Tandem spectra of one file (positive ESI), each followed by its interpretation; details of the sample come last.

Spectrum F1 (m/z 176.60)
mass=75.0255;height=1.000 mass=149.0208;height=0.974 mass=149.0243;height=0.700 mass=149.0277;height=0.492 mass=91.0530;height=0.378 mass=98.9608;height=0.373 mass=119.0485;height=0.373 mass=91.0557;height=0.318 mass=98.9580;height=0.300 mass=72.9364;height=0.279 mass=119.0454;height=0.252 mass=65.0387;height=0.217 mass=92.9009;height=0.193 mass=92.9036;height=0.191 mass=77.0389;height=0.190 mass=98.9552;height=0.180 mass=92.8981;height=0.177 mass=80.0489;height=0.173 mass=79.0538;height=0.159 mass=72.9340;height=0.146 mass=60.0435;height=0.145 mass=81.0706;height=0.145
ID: Likely inorganic or metal-containing ion. This scan alone may not settle the call. Confidence 0.78. Eluted at 697 s.

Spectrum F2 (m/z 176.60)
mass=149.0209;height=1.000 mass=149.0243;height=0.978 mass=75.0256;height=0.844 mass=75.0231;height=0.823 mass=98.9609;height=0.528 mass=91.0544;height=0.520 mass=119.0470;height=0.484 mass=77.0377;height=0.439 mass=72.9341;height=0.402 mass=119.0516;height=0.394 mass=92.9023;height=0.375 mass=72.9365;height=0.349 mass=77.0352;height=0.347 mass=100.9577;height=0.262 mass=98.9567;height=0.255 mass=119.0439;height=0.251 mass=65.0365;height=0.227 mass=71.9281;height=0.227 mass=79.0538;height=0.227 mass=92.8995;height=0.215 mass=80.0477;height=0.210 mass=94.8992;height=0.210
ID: Likely inorganic or metal-containing ion. This scan alone may not settle the call. Confidence 0.78. Eluted at 688 s.

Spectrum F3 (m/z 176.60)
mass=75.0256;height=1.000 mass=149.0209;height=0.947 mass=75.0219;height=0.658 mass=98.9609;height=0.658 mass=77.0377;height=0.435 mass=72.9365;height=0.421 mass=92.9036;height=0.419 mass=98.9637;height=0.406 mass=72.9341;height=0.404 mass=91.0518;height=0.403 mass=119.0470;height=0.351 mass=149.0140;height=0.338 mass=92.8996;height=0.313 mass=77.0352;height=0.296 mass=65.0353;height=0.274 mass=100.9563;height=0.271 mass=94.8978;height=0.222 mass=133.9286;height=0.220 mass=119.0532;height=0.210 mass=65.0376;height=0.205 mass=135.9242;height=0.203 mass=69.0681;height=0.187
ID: Likely inorganic or metal-containing ion. This scan alone may not settle the call. Confidence 0.78. Eluted at 694 s.

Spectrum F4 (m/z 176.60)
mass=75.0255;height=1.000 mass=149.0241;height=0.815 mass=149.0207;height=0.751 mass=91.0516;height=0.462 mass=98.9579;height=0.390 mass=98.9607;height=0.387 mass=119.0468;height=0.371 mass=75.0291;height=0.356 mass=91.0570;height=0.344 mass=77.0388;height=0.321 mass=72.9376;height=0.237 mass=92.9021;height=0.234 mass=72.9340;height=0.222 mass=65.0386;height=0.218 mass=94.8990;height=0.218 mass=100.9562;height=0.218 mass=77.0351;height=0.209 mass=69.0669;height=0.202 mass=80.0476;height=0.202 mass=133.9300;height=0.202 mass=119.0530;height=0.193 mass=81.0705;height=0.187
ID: Likely inorganic or metal-containing ion. This scan alone may not settle the call. Confidence 0.78. Eluted at 698 s.

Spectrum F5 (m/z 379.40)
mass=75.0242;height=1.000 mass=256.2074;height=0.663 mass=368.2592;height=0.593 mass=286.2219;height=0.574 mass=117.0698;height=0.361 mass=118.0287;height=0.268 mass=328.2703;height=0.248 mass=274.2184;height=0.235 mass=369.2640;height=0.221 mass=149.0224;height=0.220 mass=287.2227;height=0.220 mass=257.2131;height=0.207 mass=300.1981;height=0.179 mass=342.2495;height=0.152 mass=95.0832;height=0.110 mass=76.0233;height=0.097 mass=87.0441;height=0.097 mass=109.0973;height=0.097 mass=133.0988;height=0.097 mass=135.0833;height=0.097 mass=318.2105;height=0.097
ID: By mass alone: 117.0698 C9H9+, 87.0441 C4H7O2+. No confident formula. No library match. Eluted at 698 s.

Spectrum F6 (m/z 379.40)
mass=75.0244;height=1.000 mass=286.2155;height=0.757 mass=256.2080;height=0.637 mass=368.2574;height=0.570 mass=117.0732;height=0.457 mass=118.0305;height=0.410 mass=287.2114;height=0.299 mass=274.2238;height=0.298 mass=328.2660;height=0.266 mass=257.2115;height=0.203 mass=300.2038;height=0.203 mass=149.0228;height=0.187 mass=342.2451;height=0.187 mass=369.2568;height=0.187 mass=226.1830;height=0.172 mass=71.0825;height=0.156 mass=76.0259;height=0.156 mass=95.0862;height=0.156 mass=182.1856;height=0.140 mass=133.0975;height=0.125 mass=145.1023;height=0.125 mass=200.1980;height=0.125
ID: By mass alone: 133.0975 C5H13N2O2+. No confident formula. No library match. Eluted at 693 s.

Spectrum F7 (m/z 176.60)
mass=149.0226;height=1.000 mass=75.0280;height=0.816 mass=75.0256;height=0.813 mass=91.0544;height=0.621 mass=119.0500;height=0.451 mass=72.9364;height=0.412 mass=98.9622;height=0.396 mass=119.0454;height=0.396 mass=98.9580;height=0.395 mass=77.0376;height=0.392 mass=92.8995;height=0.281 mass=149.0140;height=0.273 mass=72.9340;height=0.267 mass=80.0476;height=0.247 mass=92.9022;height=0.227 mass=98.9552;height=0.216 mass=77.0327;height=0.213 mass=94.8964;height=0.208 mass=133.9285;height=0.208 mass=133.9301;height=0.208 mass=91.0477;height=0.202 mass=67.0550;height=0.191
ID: Likely inorganic or metal-containing ion. This scan alone may not settle the call. Confidence 0.78. Eluted at 696 s.

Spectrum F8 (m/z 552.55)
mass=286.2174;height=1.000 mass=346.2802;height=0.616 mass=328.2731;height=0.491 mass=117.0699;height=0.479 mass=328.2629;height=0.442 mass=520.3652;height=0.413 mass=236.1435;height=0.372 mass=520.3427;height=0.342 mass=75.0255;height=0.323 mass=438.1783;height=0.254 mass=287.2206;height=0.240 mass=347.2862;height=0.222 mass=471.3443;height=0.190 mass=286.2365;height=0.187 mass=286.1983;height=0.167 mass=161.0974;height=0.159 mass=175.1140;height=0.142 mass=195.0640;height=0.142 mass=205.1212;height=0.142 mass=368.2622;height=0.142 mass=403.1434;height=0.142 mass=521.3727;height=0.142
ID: By mass alone: 117.0699 C9H9+. No confident formula. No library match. Eluted at 697 s.

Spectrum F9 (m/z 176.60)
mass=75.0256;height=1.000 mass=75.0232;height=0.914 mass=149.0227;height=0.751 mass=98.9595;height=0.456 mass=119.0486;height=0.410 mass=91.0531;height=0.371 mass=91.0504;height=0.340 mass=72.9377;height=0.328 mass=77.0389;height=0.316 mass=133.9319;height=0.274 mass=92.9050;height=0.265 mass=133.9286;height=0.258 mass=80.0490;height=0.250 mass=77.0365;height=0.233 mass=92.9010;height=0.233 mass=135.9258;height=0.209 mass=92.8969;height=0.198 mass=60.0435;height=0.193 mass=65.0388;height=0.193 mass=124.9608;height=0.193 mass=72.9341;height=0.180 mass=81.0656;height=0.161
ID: Likely inorganic or metal-containing ion. This scan alone may not settle the call. Confidence 0.78. Eluted at 695 s.

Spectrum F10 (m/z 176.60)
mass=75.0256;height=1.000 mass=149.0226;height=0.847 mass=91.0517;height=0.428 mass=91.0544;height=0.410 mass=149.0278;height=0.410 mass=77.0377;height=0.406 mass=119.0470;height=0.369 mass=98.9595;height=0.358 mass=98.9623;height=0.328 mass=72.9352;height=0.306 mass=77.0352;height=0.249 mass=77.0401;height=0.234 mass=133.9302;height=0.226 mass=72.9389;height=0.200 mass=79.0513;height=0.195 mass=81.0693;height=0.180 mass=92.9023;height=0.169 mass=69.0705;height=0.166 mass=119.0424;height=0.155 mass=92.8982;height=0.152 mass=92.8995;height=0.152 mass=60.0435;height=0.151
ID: Likely inorganic or metal-containing ion. This scan alone may not settle the call. Confidence 0.78. Eluted at 699 s.

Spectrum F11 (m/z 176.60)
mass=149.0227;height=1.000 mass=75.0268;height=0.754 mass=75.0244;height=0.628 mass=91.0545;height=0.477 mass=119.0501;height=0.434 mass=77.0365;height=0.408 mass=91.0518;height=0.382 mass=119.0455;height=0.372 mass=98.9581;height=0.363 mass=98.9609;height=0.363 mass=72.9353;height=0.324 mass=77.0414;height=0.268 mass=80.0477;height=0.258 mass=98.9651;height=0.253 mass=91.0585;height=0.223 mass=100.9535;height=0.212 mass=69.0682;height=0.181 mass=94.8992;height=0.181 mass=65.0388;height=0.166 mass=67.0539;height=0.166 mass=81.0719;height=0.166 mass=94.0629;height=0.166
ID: Likely inorganic or metal-containing ion. This scan alone may not settle the call. Confidence 0.78. Eluted at 693 s.

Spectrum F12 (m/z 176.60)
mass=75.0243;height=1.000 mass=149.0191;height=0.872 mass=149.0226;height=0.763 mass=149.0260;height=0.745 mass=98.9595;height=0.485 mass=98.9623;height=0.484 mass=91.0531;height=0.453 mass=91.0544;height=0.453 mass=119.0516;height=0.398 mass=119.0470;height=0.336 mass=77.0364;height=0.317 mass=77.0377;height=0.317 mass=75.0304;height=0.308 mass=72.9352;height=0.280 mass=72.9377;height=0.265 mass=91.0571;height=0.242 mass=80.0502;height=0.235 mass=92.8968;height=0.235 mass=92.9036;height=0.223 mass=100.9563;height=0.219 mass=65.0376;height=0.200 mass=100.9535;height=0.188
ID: Likely inorganic or metal-containing ion. This scan alone may not settle the call. Confidence 0.78. Eluted at 690 s.

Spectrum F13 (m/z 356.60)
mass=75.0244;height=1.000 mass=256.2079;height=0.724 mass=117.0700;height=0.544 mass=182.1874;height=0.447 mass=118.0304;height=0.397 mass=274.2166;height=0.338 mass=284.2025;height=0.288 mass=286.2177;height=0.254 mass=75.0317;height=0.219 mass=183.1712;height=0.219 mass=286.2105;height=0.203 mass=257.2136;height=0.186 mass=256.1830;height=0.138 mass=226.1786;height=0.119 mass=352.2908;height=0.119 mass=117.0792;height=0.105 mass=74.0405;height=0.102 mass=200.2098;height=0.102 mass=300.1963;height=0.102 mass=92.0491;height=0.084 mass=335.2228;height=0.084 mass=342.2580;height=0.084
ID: By mass alone: 117.0700 C9H9+, 92.0491 C6H6N+. No confident formula. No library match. Eluted at 695 s.

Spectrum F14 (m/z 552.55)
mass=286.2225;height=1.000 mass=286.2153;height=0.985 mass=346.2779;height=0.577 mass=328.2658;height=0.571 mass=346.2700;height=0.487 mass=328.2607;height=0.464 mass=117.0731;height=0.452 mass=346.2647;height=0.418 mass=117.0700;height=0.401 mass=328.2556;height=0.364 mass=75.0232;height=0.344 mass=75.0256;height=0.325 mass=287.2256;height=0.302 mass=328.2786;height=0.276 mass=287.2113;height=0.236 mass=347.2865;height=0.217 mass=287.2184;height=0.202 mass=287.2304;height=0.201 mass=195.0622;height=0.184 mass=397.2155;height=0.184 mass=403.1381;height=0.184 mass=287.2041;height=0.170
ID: By mass alone: 117.0700 C9H9+. No confident formula. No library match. Eluted at 694 s.

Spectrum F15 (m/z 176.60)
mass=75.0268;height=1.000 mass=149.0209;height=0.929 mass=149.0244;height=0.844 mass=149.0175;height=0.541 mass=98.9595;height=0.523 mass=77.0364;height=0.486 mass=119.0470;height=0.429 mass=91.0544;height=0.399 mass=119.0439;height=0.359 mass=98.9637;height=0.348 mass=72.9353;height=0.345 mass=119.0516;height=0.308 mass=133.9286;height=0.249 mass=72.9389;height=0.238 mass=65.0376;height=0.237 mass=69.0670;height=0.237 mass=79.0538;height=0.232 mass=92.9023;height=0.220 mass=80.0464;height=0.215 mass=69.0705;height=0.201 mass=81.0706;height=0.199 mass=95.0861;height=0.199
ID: Likely inorganic or metal-containing ion. This scan alone may not settle the call. Confidence 0.78. Eluted at 686 s.

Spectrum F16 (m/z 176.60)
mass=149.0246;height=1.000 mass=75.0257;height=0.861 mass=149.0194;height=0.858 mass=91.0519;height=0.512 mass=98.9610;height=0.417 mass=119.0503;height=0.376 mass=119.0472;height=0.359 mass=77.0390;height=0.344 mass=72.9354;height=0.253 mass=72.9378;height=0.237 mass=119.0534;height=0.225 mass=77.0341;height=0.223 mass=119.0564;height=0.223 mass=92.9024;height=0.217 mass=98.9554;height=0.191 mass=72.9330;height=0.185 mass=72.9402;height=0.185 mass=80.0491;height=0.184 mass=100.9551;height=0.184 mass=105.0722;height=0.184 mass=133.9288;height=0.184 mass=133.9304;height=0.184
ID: Likely inorganic or metal-containing ion. This scan alone may not settle the call. Confidence 0.78. Eluted at 691 s.

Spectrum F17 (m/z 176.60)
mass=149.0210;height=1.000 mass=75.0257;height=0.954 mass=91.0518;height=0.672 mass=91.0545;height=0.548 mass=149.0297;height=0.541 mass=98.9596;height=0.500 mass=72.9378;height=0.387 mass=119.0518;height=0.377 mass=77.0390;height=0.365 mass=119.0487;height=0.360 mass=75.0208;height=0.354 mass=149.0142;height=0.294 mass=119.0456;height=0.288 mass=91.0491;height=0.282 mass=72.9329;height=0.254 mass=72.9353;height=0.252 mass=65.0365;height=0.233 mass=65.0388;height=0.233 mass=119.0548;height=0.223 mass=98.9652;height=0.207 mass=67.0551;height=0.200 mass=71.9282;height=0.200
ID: Likely inorganic or metal-containing ion. This scan alone may not settle the call. Confidence 0.78. Eluted at 692 s.

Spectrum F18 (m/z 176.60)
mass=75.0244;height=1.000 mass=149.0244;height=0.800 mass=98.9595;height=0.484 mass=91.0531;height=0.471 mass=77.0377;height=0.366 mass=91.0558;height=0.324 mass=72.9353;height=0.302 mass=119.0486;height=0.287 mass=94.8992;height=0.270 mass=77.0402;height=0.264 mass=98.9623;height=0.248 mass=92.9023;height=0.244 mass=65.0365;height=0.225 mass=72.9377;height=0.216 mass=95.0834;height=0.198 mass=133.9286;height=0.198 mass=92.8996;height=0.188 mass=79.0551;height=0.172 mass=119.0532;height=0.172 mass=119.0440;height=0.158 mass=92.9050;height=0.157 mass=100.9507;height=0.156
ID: Likely inorganic or metal-containing ion. This scan alone may not settle the call. Confidence 0.78. Eluted at 689 s.

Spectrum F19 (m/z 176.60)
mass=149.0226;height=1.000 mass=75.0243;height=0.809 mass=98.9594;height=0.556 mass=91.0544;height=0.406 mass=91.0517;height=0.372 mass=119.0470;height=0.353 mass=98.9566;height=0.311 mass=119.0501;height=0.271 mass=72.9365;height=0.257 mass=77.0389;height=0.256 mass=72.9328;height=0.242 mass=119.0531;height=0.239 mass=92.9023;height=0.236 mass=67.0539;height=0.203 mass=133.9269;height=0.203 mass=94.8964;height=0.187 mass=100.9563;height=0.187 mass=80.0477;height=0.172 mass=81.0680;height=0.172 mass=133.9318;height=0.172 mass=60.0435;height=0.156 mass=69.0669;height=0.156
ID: Likely inorganic or metal-containing ion. This scan alone may not settle the call. Confidence 0.78. Eluted at 699 s.

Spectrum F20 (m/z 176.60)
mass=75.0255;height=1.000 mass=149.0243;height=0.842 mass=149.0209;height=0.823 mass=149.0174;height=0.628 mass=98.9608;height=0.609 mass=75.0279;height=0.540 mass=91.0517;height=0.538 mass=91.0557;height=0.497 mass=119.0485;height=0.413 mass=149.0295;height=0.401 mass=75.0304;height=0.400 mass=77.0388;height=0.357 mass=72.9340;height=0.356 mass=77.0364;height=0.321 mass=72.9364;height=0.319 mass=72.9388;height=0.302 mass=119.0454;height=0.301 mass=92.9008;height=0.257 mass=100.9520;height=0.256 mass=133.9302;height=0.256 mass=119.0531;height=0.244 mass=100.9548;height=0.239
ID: Likely inorganic or metal-containing ion. This scan alone may not settle the call. Confidence 0.78. Eluted at 692 s.

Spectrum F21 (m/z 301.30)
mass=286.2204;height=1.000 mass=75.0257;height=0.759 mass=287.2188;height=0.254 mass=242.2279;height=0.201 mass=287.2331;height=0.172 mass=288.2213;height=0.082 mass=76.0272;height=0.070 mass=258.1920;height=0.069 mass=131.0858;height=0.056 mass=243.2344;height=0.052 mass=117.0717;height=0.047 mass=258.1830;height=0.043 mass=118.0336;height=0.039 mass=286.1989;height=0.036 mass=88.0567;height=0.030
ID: No confident formula. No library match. Eluted at 685 s.

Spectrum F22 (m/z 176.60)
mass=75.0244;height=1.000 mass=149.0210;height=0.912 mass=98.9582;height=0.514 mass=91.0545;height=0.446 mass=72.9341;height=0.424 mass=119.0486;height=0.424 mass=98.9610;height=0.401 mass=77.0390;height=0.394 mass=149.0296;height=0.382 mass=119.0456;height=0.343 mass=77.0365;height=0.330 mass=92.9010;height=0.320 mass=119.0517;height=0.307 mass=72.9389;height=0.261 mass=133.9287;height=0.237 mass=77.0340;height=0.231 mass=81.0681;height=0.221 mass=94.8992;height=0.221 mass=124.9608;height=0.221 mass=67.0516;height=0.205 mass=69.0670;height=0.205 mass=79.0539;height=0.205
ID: Likely inorganic or metal-containing ion. This scan alone may not settle the call. Confidence 0.78. Eluted at 700 s.

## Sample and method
Species named by the depositors: Water
Study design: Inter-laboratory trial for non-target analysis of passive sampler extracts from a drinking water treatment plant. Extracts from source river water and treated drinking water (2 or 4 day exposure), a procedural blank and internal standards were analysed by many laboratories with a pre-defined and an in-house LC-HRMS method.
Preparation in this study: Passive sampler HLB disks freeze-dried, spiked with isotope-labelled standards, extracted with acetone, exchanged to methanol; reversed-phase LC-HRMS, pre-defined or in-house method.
Method: in-house method, reversed-phase LC-HRMS
Material: river water passive sampler extract
